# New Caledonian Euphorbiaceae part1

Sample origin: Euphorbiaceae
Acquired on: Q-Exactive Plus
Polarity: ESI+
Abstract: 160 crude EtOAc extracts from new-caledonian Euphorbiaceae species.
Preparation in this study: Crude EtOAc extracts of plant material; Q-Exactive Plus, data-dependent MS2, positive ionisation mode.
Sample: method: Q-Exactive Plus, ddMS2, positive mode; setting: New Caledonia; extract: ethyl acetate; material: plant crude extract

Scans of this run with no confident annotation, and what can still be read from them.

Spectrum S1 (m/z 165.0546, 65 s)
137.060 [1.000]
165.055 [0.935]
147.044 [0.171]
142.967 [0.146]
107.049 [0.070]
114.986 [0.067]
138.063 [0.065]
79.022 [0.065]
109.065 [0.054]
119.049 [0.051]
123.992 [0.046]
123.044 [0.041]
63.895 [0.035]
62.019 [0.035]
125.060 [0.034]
By mass alone: 109.065 C7H9O+, 107.049 C7H7O+.

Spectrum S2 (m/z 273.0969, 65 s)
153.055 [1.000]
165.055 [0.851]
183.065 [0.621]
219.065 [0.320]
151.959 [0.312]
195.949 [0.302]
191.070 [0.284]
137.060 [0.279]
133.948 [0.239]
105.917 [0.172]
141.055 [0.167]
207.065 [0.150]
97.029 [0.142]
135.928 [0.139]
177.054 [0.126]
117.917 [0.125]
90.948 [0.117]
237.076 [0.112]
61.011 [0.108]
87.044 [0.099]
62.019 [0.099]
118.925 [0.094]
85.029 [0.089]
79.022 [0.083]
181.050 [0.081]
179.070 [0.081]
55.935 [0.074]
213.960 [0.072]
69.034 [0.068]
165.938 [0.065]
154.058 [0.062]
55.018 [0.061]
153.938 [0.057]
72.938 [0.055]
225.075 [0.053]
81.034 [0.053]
By mass alone: 153.055 C8H9O3+, 141.055 C7H9O3+, 97.029 C5H5O2+, 87.044 C4H7O2+, 85.029 C4H5O2+, 81.034 C5H5O+, 69.034 C4H5O+, 55.018 C3H3O+.

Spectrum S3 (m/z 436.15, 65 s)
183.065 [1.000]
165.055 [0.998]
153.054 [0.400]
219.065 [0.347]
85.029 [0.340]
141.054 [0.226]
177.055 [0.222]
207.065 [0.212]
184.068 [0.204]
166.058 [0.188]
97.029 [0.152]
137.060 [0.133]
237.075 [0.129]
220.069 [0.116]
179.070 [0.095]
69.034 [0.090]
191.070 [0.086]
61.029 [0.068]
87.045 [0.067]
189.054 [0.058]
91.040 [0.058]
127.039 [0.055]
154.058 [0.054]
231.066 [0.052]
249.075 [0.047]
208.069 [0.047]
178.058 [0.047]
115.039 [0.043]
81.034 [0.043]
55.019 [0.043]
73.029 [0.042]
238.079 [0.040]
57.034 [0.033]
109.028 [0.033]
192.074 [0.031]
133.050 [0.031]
By mass alone: 153.054 C8H9O3+, 141.054 C7H9O3+, 127.039 C6H7O3+, 97.029 C5H5O2+, 91.040 C3H7O3+, 87.045 C4H7O2+, 85.029 C4H5O2+, 69.034 C4H5O+.

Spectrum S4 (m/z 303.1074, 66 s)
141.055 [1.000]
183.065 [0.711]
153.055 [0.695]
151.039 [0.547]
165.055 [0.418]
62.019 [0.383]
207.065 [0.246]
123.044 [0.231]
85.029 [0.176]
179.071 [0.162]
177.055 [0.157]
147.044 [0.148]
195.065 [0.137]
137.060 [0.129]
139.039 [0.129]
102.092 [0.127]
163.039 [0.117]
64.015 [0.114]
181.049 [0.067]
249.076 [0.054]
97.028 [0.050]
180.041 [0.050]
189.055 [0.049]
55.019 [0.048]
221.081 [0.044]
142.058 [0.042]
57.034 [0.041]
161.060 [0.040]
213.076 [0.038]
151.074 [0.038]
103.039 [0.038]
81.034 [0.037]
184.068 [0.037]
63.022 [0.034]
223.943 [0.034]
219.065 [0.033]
By mass alone: 153.055 C8H9O3+, 141.055 C7H9O3+, 139.039 C7H7O3+, 123.044 C7H7O2+, 102.092 C5H12NO+, 97.028 C5H5O2+, 85.029 C4H5O2+.

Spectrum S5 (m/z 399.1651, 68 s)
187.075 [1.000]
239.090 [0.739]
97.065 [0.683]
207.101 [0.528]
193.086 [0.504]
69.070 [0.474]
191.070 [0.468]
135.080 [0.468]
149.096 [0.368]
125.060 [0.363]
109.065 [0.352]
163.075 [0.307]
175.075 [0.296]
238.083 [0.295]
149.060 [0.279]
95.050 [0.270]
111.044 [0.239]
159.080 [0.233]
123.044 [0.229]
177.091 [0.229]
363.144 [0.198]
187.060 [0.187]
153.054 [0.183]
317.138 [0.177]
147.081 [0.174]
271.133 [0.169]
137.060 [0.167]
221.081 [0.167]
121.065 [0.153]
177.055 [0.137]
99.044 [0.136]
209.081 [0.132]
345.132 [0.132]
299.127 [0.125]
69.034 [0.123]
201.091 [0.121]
By mass alone: 149.096 C10H13O+, 137.060 C8H9O2+, 135.080 C9H11O+, 125.060 C7H9O2+, 123.044 C7H7O2+, 121.065 C8H9O+, 111.044 C6H7O2+, 109.065 C7H9O+, 99.044 C5H7O2+, 97.065 C6H9O+, 95.050 C6H7O+, 69.070 C5H9+, 69.034 C4H5O+.

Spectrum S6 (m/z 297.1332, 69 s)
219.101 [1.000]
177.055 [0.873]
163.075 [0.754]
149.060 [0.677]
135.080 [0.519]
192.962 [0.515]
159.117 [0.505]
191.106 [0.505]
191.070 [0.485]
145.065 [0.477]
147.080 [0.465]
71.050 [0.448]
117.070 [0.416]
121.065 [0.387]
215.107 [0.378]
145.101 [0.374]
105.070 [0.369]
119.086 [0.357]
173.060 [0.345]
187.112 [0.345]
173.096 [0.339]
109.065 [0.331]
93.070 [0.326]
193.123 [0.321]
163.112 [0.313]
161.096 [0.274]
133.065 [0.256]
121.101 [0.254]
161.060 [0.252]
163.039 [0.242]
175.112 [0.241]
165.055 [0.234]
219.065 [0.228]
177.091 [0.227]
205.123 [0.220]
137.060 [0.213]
By mass alone: 163.112 C11H15O+, 159.117 C12H15+, 145.101 C11H13+, 137.060 C8H9O2+, 135.080 C9H11O+, 121.065 C8H9O+, 119.086 C9H11+, 117.070 C9H9+, 109.065 C7H9O+, 105.070 C8H9+, 93.070 C7H9+, 71.050 C4H7O+.

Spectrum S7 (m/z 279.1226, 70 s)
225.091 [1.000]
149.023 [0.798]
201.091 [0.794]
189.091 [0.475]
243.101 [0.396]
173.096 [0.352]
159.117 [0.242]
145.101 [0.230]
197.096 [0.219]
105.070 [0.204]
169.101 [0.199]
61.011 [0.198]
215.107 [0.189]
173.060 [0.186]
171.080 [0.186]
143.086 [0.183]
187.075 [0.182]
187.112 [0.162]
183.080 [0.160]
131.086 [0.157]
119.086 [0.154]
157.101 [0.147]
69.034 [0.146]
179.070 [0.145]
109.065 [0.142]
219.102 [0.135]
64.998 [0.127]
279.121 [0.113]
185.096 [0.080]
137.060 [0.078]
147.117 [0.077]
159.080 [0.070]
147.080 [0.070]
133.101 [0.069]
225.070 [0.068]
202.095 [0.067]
By mass alone: 169.101 C13H13+, 159.117 C12H15+, 157.101 C12H13+, 147.117 C11H15+, 145.101 C11H13+, 143.086 C11H11+, 137.060 C8H9O2+, 131.086 C10H11+, 119.086 C9H11+, 109.065 C7H9O+, 105.070 C8H9+, 69.034 C4H5O+.

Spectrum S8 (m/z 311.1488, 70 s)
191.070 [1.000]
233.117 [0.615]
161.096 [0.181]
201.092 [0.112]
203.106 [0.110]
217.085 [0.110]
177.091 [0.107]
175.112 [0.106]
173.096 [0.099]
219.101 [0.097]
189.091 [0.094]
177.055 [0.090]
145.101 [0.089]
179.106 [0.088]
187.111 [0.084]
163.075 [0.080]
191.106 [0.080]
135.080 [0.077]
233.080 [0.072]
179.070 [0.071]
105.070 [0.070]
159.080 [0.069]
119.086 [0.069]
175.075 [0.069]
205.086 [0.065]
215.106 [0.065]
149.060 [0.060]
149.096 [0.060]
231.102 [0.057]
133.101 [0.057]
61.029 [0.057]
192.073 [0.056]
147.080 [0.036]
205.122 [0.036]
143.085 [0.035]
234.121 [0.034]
By mass alone: 159.080 C11H11O+, 149.096 C10H13O+, 145.101 C11H13+, 135.080 C9H11O+, 119.086 C9H11+, 105.070 C8H9+.

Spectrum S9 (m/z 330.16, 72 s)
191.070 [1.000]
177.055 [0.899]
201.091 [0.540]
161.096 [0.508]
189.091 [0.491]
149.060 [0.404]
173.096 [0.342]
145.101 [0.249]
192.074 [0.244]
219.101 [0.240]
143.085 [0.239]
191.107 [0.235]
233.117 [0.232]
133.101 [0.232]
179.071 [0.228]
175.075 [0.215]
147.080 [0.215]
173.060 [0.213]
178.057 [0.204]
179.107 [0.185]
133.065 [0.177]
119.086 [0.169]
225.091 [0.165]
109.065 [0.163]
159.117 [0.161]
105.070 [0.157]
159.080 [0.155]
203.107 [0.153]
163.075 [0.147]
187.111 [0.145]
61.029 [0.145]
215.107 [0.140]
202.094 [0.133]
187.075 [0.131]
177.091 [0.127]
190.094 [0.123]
Probably not a sample metabolite as such: calcium adduct ion, CaC15H27N2O2Na+. Estimated probability 0.51.

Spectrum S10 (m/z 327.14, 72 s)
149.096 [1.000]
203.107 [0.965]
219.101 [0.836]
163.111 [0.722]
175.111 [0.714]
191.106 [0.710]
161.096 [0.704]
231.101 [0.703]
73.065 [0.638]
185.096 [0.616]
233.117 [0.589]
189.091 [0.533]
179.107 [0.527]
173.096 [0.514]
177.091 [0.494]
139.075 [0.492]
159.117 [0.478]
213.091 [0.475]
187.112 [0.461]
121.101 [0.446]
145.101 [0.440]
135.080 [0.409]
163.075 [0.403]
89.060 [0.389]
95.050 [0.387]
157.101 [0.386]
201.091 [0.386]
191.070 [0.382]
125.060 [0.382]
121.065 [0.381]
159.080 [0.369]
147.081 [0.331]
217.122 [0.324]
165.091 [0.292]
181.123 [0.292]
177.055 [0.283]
By mass alone: 163.111 C11H15O+, 159.117 C12H15+, 157.101 C12H13+, 149.096 C10H13O+, 135.080 C9H11O+, 125.060 C7H9O2+, 121.065 C8H9O+, 95.050 C6H7O+, 89.060 C4H9O2+, 73.065 C4H9O+. Commonly read as 89.060 (polyethylene glycol unit), though other structures fit.

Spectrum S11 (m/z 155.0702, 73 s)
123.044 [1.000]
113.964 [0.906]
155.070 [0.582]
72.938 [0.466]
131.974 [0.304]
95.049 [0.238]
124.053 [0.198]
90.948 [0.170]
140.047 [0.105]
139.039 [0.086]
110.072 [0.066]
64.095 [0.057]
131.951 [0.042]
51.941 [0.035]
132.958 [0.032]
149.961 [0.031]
By mass alone: 139.039 C7H7O3+, 123.044 C7H7O2+, 110.072 C5H8N3+, 95.049 C6H7O+.

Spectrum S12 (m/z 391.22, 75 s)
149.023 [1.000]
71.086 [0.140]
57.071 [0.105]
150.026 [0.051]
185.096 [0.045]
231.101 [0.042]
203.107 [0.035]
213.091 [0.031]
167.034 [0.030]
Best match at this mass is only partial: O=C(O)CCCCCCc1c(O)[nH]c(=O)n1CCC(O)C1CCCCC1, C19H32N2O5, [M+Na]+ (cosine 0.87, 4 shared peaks). By mass alone: 71.086 C5H11+.

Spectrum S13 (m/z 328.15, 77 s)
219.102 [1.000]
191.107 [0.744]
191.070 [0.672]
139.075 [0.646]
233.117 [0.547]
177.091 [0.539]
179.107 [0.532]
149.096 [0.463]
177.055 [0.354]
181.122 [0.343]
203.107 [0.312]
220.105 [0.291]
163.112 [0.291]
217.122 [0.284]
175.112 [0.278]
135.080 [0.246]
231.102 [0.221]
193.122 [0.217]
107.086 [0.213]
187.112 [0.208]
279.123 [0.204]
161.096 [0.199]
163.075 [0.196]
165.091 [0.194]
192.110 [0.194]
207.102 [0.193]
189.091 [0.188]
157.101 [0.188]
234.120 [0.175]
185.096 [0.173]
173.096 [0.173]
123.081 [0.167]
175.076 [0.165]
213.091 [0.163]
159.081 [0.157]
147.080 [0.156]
By mass alone: 163.112 C11H15O+, 157.101 C12H13+, 149.096 C10H13O+, 135.080 C9H11O+, 123.081 C8H11O+, 107.086 C8H11+.

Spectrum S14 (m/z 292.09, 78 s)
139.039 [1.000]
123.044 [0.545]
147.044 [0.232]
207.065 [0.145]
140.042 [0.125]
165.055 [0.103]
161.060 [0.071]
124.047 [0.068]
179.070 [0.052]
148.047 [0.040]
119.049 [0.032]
Likely epicatechin, Oc1cc(O)c2c(c1)OC(c1ccc(O)c(O)c1)C(O)C2 (C15H14O6, [M+H]+). Likely class: Flavonoids. The selected precursor is its M+1 isotope peak. Estimated probability 0.78.

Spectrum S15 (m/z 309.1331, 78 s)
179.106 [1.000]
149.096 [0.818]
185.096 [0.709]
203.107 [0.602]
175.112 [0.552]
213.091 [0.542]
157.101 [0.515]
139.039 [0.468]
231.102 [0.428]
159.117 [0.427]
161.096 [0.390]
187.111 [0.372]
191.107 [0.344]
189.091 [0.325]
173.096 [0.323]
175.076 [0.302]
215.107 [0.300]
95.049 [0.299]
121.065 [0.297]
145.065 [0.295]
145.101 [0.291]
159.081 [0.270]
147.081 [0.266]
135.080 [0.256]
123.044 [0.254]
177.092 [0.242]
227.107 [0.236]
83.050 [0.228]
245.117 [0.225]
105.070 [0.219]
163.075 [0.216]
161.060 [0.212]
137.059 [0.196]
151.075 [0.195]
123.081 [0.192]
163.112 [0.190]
By mass alone: 163.112 C11H15O+, 159.117 C12H15+, 157.101 C12H13+, 149.096 C10H13O+, 145.101 C11H13+, 139.039 C7H7O3+, 135.080 C9H11O+, 123.081 C8H11O+, 123.044 C7H7O2+, 121.065 C8H9O+, 105.070 C8H9+, 95.049 C6H7O+, 83.050 C5H7O+.

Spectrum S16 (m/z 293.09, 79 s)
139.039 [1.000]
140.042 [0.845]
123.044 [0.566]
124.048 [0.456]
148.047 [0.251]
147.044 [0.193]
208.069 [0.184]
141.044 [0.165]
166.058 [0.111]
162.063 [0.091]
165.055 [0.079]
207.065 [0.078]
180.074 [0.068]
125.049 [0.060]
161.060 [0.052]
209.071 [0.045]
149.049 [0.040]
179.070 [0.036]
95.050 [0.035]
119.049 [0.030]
By mass alone: 139.039 C7H7O3+, 123.044 C7H7O2+.
